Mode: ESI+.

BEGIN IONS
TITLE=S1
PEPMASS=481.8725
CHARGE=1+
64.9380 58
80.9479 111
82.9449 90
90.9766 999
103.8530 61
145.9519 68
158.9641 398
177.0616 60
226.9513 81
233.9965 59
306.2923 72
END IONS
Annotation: Reads as inorganic or metal-containing ion. (p = 0.80). Eluted at 11.8 min.

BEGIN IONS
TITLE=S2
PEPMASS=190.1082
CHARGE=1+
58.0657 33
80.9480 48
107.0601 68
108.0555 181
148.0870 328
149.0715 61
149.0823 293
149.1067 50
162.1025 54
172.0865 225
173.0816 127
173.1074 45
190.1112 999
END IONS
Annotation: Losses from the precursor: NH3 to 173.0816, C5H8O4 to 58.0657. Low-mass fragments fit 162.1025 C9H12N3+, 149.0823 C7H9N4+, 148.0870 C8H10N3+, 108.0555 C5H6N3+, 107.0601 C6H7N2+. No confident formula. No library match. Eluted at 9.3 min.

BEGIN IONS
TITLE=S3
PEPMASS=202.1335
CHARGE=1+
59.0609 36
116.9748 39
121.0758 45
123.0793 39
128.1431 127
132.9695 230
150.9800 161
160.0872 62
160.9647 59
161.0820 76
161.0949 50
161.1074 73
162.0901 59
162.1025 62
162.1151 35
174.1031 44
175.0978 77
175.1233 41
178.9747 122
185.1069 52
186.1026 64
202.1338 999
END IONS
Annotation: Losses from the precursor: NH3 to 185.1069, HCN to 175.1233, C2H4 to 174.1031, C3H6 to 160.0872. Tentative composition C12H16N3+. Eluted at 11.7 min.

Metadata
Source: Homo sapiens
Instrument: Q Exactive
Material: urine
Method: C18 RP-UHPLC, positive mode, Q Exactive
Project: IIN - Seed Urine Data
